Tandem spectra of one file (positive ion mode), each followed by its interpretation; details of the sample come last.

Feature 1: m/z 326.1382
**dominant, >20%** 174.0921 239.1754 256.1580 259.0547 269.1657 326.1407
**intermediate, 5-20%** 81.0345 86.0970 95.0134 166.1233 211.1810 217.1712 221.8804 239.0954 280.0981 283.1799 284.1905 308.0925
Best ion formula, uncertain: C19H20NO4+. Much of the strong signal is not assigned to this ion. Retention 646 s.

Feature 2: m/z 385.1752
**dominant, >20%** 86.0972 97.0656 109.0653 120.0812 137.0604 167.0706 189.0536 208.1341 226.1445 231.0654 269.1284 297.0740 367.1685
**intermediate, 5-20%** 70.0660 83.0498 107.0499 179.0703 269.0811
Best ion formula, uncertain: C21H25N2O5+. (p = 0.69). Retention 646 s.
Peak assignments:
70.0660 C4H8N+
83.0498 C5H7O+
86.0972 C5H12N+
97.0656 C6H9O+
107.0499 C7H7O+
109.0653 C7H9O+
120.0812 C8H10N+
137.0604 C8H9O2+
167.0706 C9H11O3+
179.0703 C10H11O3+
208.1341 C12H18NO2+
226.1445 C12H20NO3+
231.0654 C13H11O4+
269.0811 C16H13O4+

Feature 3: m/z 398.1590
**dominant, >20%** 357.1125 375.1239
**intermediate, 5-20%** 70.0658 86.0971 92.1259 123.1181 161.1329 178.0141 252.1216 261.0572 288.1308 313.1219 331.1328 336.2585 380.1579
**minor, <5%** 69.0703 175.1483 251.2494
Low-mass fragments fit 161.1329 C12H17+, 86.0971 C5H12N+, 70.0658 C4H8N+. Retention 646 s.

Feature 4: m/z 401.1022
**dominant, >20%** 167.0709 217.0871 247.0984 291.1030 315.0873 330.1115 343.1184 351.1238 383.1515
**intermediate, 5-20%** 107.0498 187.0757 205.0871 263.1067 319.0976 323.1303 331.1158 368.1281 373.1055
Probably not a sample metabolite as such: calcium adduct ion, CaC18H21N2O6+. (p = 0.60). Retention 646 s.

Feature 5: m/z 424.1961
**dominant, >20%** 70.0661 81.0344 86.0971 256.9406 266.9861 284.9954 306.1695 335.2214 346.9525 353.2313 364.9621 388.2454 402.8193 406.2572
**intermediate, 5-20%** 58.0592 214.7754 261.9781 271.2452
Low-mass fragments fit 86.0971 C5H12N+, 81.0344 C5H5O+. Often a marker: 86.0971 (leucine or isoleucine immonium); isomers are possible. Retention 646 s.

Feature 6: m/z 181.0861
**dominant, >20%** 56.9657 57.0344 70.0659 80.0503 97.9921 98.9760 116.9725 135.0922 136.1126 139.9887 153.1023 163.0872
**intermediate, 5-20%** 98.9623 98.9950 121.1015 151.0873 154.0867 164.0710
Low-mass fragments fit 151.0873 C8H11N2O+, 135.0922 C8H11N2+, 121.1015 C9H13+, 70.0659 C4H8N+. Often a marker: 70.0659 (proline immonium); isomers are possible. Retention 646 s.

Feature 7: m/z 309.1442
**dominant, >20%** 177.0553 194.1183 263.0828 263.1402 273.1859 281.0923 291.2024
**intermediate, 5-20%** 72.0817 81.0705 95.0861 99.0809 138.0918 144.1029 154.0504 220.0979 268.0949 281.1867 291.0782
Likely formula C15H20N2O5 ([M+H]+, ion C15H21N2O5+). (p = 0.72). Retention 646 s.
Peak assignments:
72.0817 C4H10N+
81.0705 C6H9+
95.0861 C7H11+
99.0809 C6H11O+
138.0918 C8H12NO+
144.1029 C7H14NO2+
154.0504 C7H8NO3+
177.0553 C10H9O3+
194.1183 C11H16NO2+
220.0979 C12H14NO3+ (loss of C3H7NO2)
263.1402 C14H19N2O3+ (loss of CH2O2)

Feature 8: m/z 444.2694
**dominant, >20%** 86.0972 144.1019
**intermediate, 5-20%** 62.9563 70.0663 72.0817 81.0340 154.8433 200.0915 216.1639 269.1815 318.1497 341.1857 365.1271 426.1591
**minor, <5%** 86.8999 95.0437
Low-mass fragments fit 86.0972 C5H12N+, 81.0340 C5H5O+, 72.0817 C4H10N+. Often a marker: 86.0972 (leucine or isoleucine immonium); isomers are possible. Retention 647 s.

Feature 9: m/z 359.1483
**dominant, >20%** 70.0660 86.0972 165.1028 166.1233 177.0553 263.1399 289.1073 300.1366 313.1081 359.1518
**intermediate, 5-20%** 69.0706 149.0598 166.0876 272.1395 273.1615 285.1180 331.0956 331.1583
Mass differences fit C2H6O to 313.1081. Low-mass fragments fit 166.1233 C10H16NO+, 166.0876 C9H12NO2+, 165.1028 C9H13N2O+, 86.0972 C5H12N+, 70.0660 C4H8N+, 69.0706 C5H9+. Often a marker: 86.0972 (leucine or isoleucine immonium), 70.0660 (proline immonium); isomers are possible. Retention 647 s.

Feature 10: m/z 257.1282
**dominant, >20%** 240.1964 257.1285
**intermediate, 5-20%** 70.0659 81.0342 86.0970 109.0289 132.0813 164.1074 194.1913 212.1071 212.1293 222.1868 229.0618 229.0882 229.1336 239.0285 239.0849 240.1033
Best ion formula, uncertain: C15H17N2O2+. Retention 647 s.

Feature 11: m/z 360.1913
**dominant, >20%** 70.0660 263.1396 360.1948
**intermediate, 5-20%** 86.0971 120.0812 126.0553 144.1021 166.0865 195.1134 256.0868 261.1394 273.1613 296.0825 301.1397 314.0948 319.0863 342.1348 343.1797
Tentatively Pro-Pro-Phe, O=C(O)C(Cc1ccccc1)NC(=O)C1CCCN1C(=O)C1CCCN1 or a related isomer (C19H25N3O4, [M+H]+). Class: Polypeptides. (p = 0.52). Retention 648 s.
Chance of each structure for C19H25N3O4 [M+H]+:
Pro-Pro-Phe, O=C(O)C(Cc1ccccc1)NC(=O)C1CCCN1C(=O)C1CCCN1, p=33%
other, p=67%
Peak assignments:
70.0660 C4H8N+
86.0971 C5H12N+
120.0812 C8H10N+
126.0553 C6H8NO2+
144.1021 C7H14NO2+
166.0865 C9H12NO2+
195.1134 C10H15N2O2+
261.1394 C18H17N2+ (loss of CH9NO4)
263.1396 C14H19N2O3+ (loss of C5H7NO)
273.1613 C16H21N2O2+ (loss of C3H5NO2)
360.1948 C19H26N3O4+ (precursor)

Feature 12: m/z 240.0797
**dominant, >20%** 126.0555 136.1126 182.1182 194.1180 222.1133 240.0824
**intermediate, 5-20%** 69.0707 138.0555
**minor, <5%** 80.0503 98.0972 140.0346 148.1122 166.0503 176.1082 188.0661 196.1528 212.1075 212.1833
Low-mass fragments fit 138.0555 C7H8NO2+, 136.1126 C9H14N+, 126.0555 C6H8NO2+, 69.0707 C5H9+. Retention 648 s.

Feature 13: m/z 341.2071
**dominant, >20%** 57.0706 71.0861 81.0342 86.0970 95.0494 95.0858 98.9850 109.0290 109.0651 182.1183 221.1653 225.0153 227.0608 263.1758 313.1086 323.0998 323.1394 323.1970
Mass differences fit H2O to 323.1970. Low-mass fragments fit 109.0651 C7H9O+, 109.0290 C6H5O2+, 95.0858 C7H11+, 95.0494 C6H7O+, 86.0970 C5H12N+, 81.0342 C5H5O+, 71.0861 C5H11+, 57.0706 C4H9+. Often a marker: 86.0970 (leucine or isoleucine immonium); isomers are possible. Retention 648 s.

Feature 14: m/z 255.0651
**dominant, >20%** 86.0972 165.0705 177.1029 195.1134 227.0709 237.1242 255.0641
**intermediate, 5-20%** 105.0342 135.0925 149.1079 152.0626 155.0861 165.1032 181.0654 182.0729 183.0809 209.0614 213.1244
Mass differences fit CO to 227.0709, C2H2O3 to 181.0654. Low-mass fragments fit 155.0861 C12H11+, 135.0925 C8H11N2+, 86.0972 C5H12N+. Often a marker: 86.0972 (leucine or isoleucine immonium); isomers are possible. Retention 648 s.

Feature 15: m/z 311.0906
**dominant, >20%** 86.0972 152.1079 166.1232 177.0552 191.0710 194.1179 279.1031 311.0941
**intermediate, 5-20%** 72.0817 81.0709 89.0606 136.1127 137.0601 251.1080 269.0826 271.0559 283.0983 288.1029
Mass differences fit CO to 283.0983, C2H2O to 269.0826. Low-mass fragments fit 166.1232 C10H16NO+, 152.1079 C9H14NO+, 136.1127 C9H14N+, 89.0606 C4H9O2+, 86.0972 C5H12N+, 72.0817 C4H10N+. Often a marker: 86.0972 (leucine or isoleucine immonium); isomers are possible. Retention 649 s.

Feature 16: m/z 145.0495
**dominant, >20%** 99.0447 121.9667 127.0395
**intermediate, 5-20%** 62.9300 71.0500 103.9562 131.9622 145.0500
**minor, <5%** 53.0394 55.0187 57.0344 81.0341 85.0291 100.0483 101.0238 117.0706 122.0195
The ion is C6H9O4+. Retention 649 s.

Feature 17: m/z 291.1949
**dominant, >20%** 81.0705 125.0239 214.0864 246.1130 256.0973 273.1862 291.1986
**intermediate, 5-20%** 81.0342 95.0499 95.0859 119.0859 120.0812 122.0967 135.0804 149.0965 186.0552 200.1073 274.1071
Mass differences fit H2O to 273.1862. Low-mass fragments fit 149.0965 C10H13O+, 125.0239 C6H5O3+, 119.0859 C9H11+, 95.0859 C7H11+, 95.0499 C6H7O+, 81.0705 C6H9+, 81.0342 C5H5O+. Retention 649 s.

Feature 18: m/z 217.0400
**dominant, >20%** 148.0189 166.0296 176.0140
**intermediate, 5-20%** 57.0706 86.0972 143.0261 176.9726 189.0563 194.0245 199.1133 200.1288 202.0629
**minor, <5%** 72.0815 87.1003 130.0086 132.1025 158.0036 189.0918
Low-mass fragments fit 57.0706 C4H9+. Retention 649 s.

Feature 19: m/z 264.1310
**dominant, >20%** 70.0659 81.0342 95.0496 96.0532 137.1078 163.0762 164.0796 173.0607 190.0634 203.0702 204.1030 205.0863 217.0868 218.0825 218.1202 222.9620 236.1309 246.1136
Low-mass fragments fit 137.1078 C8H13N2+, 95.0496 C6H7O+, 81.0342 C5H5O+, 70.0659 C4H8N+. Often a marker: 70.0659 (proline immonium); isomers are possible. Retention 649 s.

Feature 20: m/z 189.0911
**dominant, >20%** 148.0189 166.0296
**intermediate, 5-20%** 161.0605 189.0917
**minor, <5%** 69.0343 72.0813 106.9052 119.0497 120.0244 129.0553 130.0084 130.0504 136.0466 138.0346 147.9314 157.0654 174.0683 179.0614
Best ion formula, uncertain: C12H13O2+. Possibly formed in the source. Much of the strong signal is not assigned to this ion. Retention 649 s.

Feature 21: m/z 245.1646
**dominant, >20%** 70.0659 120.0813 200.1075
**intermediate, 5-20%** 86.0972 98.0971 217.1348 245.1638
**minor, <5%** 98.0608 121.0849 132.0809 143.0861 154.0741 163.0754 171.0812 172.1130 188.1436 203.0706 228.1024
Best ion formula, uncertain: C15H21N2O+. (p = 0.84). Retention 650 s.
Peak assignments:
70.0659 C4H8N+
86.0972 C5H12N+
98.0608 C5H8NO+
98.0971 C6H12N+
120.0813 C8H10N+
200.1075 C13H14NO+ (loss of C2H7N)
217.1348 C13H17N2O+ (loss of C2H4)
245.1638 C15H21N2O+ (precursor)

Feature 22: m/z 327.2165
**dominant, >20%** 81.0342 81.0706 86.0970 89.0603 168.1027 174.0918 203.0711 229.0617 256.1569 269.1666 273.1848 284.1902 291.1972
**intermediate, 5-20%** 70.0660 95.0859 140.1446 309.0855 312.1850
Mass differences fit 2 H2O to 291.1972. Low-mass fragments fit 140.1446 C9H18N+, 95.0859 C7H11+, 89.0603 C4H9O2+, 86.0970 C5H12N+, 81.0706 C6H9+, 81.0342 C5H5O+, 70.0660 C4H8N+. Often a marker: 89.0603 (polyethylene glycol unit), 86.0970 (leucine or isoleucine immonium), 70.0660 (proline immonium); isomers are possible. Retention 650 s.

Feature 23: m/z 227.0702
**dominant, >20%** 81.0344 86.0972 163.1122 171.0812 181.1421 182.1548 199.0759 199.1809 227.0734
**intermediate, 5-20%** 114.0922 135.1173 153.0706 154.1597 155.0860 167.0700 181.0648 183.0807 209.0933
Mass differences fit CO to 199.0759, CH2O2 to 181.0648, C2H2O3 to 153.0706. Low-mass fragments fit 155.0860 C12H11+, 86.0972 C5H12N+, 81.0344 C5H5O+. Often a marker: 86.0972 (leucine or isoleucine immonium); isomers are possible. Retention 650 s.

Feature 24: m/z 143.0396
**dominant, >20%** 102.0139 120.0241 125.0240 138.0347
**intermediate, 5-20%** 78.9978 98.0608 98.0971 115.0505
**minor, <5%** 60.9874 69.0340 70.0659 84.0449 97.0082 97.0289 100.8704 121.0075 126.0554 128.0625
Low-mass fragments fit 98.0608 C5H8NO+. Retention 650 s.

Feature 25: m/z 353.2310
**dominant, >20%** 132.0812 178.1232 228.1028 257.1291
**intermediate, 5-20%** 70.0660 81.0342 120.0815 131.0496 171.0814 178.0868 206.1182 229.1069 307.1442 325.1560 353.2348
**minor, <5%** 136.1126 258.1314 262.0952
Low-mass fragments fit 132.0812 C9H10N+, 120.0815 C8H10N+, 81.0342 C5H5O+, 70.0660 C4H8N+. Often a marker: 120.0815 (phenylalanine immonium), 70.0660 (proline immonium); isomers are possible. Retention 651 s.

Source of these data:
Source given for the study: cereal vinegar sediment (food)
MS platform: Q Exactive HF-X
This injection: extract: 80% methanol; material: cereal vinegar sediment; method: positive mode, HSS T3, Q Exactive HF-X
Project: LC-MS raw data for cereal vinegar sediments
Keywords: cereal vinegar sediment, LC-MS
Repository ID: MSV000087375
